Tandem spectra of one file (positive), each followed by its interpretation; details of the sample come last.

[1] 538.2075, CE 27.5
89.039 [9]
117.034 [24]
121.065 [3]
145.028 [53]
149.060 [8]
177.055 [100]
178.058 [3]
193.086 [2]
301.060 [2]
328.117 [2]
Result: Tentative composition C29H32NO9+.
Annotated peaks: 177.055 C10H9O3+ | 149.060 C9H9O2+ | 145.028 C9H5O2+ | 117.034 C8H5O+ | 89.039 C7H5+

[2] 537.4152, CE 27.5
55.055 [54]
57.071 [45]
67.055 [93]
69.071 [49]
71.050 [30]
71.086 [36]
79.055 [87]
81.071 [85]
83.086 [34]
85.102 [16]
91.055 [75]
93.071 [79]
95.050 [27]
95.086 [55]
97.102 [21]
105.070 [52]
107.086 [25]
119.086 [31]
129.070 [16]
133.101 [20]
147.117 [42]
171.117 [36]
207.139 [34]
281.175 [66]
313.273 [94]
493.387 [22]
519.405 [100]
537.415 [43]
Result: Tentative composition C32H57O6+.
Annotated peaks: 537.415 C32H57O6+ precursor | 519.405 C32H55O5+ | 313.273 C19H37O3+ | 281.175 C16H25O4+ | 207.139 C13H19O2+ | 171.117 C13H15+ | 147.117 C11H15+ | 133.101 C10H13+ | 129.070 C10H9+ | 119.086 C9H11+ | 107.086 C8H11+ | 105.070 C8H9+ | 97.102 C7H13+ | 95.086 C7H11+ | 95.050 C6H7O+ | 93.071 C7H9+ | 91.055 C7H7+ | 85.102 C6H13+ | 83.086 C6H11+ | 81.071 C6H9+ | 79.055 C6H7+ | 71.086 C5H11+ | 71.050 C4H7O+ | 69.071 C5H9+ | 67.055 C5H7+ | 57.071 C4H9+ | 55.055 C4H7+

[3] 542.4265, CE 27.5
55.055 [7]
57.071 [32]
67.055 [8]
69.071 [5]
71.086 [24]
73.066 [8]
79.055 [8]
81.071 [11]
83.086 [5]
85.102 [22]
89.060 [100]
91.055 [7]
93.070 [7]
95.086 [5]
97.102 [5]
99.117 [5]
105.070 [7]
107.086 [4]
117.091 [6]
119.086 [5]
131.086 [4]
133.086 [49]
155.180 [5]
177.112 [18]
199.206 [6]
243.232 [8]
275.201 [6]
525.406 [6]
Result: Tentatively CCCCCCCCCCCOCCOCCOCCOCCOCCOCCOCCOCCO or a related isomer (C27H56O9, [M+NH4]+). Likely class: Organooxygen compounds.
Annotated peaks: 275.201 C18H27O2+ | 243.232 C15H31O2+ | 199.206 C13H27O+ | 177.112 C8H17O4+ | 155.180 C11H23+ | 133.086 C6H13O3+ | 131.086 C10H11+ | 119.086 C9H11+ | 117.091 C6H13O2+ | 107.086 C8H11+ | 105.070 C8H9+ | 99.117 C7H15+ | 97.102 C7H13+ | 95.086 C7H11+ | 93.070 C7H9+ | 91.055 C7H7+ | 89.060 C4H9O2+ | 85.102 C6H13+ | 83.086 C6H11+ | 81.071 C6H9+ | 79.055 C6H7+ | 73.066 C4H9O+ | 71.086 C5H11+ | 69.071 C5H9+ | 67.055 C5H7+ | 57.071 C4H9+ | 55.055 C4H7+
Candidates for C27H56O9 [M+NH4]+, with the chance of each: 0.42 CCCCCCCCCCCOCCOCCOCCOCCOCCOCCOCCOCCO | 0.58 something else

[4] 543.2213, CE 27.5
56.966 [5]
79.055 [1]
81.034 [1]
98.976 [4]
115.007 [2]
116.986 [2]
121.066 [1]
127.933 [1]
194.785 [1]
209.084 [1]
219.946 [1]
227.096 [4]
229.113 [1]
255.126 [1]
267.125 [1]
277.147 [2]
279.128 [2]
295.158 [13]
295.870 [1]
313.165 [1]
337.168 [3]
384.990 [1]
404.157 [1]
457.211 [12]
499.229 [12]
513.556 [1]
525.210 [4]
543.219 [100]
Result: Mass differences fit H2O to 525.210. Low-mass fragments fit 81.034 C5H5O+.

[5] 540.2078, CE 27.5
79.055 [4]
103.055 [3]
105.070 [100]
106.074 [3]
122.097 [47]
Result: Tentative composition C25H34NO12+.
Annotated peaks: 122.097 C8H12N+ | 105.070 C8H9+

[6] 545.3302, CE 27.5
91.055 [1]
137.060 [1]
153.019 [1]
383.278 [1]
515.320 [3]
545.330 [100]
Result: Formula candidates: C26H50NaO10+ (score 0.41, explains 85%). Mass differences fit CH2O to 515.320, C6H10O5 to 383.278.

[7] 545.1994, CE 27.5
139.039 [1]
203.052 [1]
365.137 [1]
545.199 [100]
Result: C26H34NaO11+; most likely C26H34O11 as [M+Na]+. No structure assigned.
Annotated peaks: 545.199 C26H34NaO11+ precursor | 365.137 C20H22NaO5+ | 203.052 C6H12NaO6+ | 139.039 C7H7O3+

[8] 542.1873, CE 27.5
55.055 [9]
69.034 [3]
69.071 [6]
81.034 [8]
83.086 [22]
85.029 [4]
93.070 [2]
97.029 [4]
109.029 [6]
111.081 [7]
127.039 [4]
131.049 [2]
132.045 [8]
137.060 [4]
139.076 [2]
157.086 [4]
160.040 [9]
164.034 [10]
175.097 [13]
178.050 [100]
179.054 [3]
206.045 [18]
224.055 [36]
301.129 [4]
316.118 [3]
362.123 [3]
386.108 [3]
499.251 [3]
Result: Tentative composition C24H32NO13+.
Annotated peaks: 224.055 C10H10NO5+ | 206.045 C10H8NO4+ | 178.050 C9H8NO3+ | 175.097 C8H15O4+ | 164.034 C8H6NO3+ | 160.040 C9H6NO2+ | 137.060 C8H9O2+ | 132.045 C8H6NO+ | 127.039 C6H7O3+ | 111.081 C7H11O+ | 109.029 C6H5O2+ | 97.029 C5H5O2+ | 83.086 C6H11+ | 81.034 C5H5O+ | 69.071 C5H9+ | 55.055 C4H7+

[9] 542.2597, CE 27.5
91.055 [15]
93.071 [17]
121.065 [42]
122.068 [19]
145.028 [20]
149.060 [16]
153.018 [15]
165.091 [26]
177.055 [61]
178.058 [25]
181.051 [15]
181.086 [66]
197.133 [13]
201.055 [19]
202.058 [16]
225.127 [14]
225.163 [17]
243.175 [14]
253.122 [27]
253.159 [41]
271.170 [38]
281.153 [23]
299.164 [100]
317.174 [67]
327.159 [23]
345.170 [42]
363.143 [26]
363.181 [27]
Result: C26H40NO11+; most likely C26H36O11 as [M+NH4]+. No structure assigned.
Annotated peaks: 363.181 C20H27O6+ | 345.170 C20H25O5+ | 299.164 C19H23O3+ | 271.170 C18H23O2+ | 253.159 C18H21O+ | 253.122 C17H17O2+ | 243.175 C17H23O+ | 225.127 C16H17O+ | 201.055 C12H9O3+ | 197.133 C15H17+ | 181.086 C10H13O3+ | 177.055 C10H9O3+ | 165.091 C10H13O2+ | 153.018 C7H5O4+ | 149.060 C9H9O2+ | 145.028 C9H5O2+ | 121.065 C8H9O+ | 93.071 C7H9+ | 91.055 C7H7+
Candidates for C26H36O11 [M+NH4]+, with the chance of each: 0.21 Gibberellin A38 glucosyl ester, C=C1CC23CC1(O)CCC2C12CCC(O)C(C)(C(=O)OC1)C2C3C(=O)OC1OC(CO)C(O)C(O)C1O | 0.03 C=C1CC23CC1CCC2C12COC(=O)C(C)(C(OC4OC(CO)C(O)C(O)C4O)C(O)C1)C2C3C(=O)O | 0.76 something else

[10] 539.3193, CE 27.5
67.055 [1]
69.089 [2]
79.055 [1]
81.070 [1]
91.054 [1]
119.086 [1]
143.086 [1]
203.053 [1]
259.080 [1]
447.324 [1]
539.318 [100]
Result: Tentative composition C27H48NaO9+.
Annotated peaks: 539.318 C27H48NaO9+ precursor | 259.080 C9H16NaO7+ | 203.053 C6H12NaO6+ | 143.086 C11H11+ | 119.086 C9H11+ | 91.054 C7H7+ | 81.070 C6H9+ | 79.055 C6H7+ | 67.055 C5H7+

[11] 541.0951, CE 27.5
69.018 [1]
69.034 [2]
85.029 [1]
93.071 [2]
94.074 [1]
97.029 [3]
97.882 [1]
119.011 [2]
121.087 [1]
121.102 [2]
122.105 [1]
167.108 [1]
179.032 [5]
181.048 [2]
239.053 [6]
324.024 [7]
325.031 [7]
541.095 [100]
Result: Tentatively CC(=O)OCC1OC(Oc2c(-c3ccc(O)c(O)c3)oc3cc(O)cc(O)c3c2=O)C(O)C1OC(C)=O or a related isomer (C24H22O13, [M+Na]+). Likely class: Flavonoids.
Annotated peaks: 541.095 C24H22NaO13+ precursor | 325.031 C15H10NaO7+ | 324.024 C15H9NaO7+• | 239.053 C9H12NaO6+ | 181.048 C7H10NaO4+ | 179.032 C7H8NaO4+ | 121.102 C9H13+ | 121.087 C5H13O3+ | 119.011 C5H4NaO2+ | 97.029 C5H5O2+ | 93.071 C7H9+ | 85.029 C4H5O2+ | 69.034 C4H5O+
Candidates for C24H22O13 [M+Na]+, with the chance of each: 0.41 CC(=O)OCC1OC(Oc2c(-c3ccc(O)c(O)c3)oc3cc(O)cc(O)c3c2=O)C(O)C1OC(C)=O | 0.59 something else

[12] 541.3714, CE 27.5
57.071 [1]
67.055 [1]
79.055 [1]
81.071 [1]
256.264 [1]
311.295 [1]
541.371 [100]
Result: Tentative composition C34H53O3S+.
Annotated peaks: 541.371 C34H53O3S+ precursor | 311.295 C20H39O2+ | 81.071 C6H9+ | 79.055 C6H7+ | 67.055 C5H7+ | 57.071 C4H9+
Candidates for C34H52O3S [M+H]+, with the chance of each: 0.42 Cholesteryl p-toluenesulfonate, Cc1ccc(S(=O)(=O)OC2CCC3(C)C(=CCC4C3CCC3(C)C(C(C)CCCC(C)C)CCC43)C2)cc1 | 0.58 something else

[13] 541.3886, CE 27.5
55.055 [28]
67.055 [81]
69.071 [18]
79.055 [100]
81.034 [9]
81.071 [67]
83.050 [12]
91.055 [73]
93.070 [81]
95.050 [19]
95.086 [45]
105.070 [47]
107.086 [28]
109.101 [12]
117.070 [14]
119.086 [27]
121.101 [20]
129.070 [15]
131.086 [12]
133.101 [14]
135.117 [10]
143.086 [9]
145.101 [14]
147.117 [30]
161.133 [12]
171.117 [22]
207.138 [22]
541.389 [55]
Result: Tentative composition C34H53O5+.
Annotated peaks: 541.389 C34H53O5+ precursor | 207.138 C13H19O2+ | 171.117 C13H15+ | 161.133 C12H17+ | 147.117 C11H15+ | 145.101 C11H13+ | 143.086 C11H11+ | 135.117 C10H15+ | 133.101 C10H13+ | 131.086 C10H11+ | 129.070 C10H9+ | 121.101 C9H13+ | 119.086 C9H11+ | 117.070 C9H9+ | 109.101 C8H13+ | 107.086 C8H11+ | 105.070 C8H9+ | 95.086 C7H11+ | 95.050 C6H7O+ | 93.070 C7H9+ | 91.055 C7H7+ | 83.050 C5H7O+ | 81.071 C6H9+ | 81.034 C5H5O+ | 79.055 C6H7+ | 69.071 C5H9+ | 67.055 C5H7+ | 55.055 C4H7+

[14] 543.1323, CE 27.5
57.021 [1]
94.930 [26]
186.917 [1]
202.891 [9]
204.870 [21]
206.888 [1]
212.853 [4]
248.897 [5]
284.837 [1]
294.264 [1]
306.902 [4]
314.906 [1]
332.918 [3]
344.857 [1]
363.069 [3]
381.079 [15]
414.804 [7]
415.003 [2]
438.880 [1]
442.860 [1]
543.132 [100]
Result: Mass differences fit C6H10O5 to 381.079, C6H12O6 to 363.069.

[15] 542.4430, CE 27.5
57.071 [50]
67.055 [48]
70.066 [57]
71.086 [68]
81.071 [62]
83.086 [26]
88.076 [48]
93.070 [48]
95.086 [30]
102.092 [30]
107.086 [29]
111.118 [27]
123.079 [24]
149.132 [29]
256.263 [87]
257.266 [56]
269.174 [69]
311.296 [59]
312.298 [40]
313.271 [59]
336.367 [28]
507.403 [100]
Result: Low-mass fragments fit 149.132 C11H17+, 107.086 C8H11+, 95.086 C7H11+, 93.070 C7H9+, 88.076 C4H10NO+.

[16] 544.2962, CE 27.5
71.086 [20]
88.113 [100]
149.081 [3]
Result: Formula candidates: C23H46NO13+ (score 0.62, explains 69%). Low-mass fragments fit 88.113 C5H14N+.

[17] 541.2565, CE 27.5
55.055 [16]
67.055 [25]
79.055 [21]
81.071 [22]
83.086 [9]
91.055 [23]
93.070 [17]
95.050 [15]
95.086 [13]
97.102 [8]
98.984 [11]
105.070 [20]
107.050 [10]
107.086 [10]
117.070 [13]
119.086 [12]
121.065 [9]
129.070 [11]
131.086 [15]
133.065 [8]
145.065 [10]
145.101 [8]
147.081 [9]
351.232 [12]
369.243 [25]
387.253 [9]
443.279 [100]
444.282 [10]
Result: Formula candidates: C27H42O9P+ (score 0.25, explains 75%). Mass differences fit H3PO4 to 443.279. Low-mass fragments fit 145.101 C11H13+, 131.086 C10H11+, 129.070 C10H9+, 121.065 C8H9O+, 119.086 C9H11+, 117.070 C9H9+, 107.086 C8H11+, 107.050 C7H7O+, 105.070 C8H9+, 97.102 C7H13+, 95.086 C7H11+, 95.050 C6H7O+, 93.070 C7H9+, 91.055 C7H7+.

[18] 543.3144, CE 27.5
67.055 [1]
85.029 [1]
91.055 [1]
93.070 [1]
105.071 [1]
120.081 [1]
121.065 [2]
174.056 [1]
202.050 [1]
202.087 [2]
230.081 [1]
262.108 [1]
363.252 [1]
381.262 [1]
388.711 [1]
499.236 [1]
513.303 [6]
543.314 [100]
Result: Mass differences fit CH2O to 513.303, C6H10O5 to 381.262, C6H12O6 to 363.252. Low-mass fragments fit 121.065 C8H9O+, 120.081 C8H10N+, 93.070 C7H9+.

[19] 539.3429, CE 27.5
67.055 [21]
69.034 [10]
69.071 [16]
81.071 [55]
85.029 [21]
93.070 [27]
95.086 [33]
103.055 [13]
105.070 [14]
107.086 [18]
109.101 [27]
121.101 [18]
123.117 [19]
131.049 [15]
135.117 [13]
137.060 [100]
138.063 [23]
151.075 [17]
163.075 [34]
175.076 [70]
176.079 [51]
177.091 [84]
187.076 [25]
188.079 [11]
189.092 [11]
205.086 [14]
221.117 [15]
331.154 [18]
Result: Formula candidates: C26H51O11+ (score 0.57, explains 71%). If right, neutral C26H50O11, [M+H]+. Under C26H51O11+: fragment formulas: 221.117 C13H17O3+, 205.086 C12H13O3+, 189.092 C12H13O2+, 187.076 C12H11O2+, 177.091 C11H13O2+, 175.076 C11H11O2+, 163.075 C10H11O2+, 151.075 C9H11O2+, 137.060 C8H9O2+, 135.117 C10H15+, 131.049 C9H7O+, 123.117 C9H15+, 121.101 C9H13+, 109.101 C8H13+, 107.086 C8H11+, 105.070 C8H9+, 103.055 C8H7+, 95.086 C7H11+, 93.070 C7H9+, 85.029 C4H5O2+, 81.071 C6H9+, 69.071 C5H9+, 69.034 C4H5O+, 67.055 C5H7+.

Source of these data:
Species named by the depositors: Persicaria chinensis
MS platform: Q Exactive
Dataset: Reference metabolome of Persicaria chinensis, several tissues, redundant spectra removed
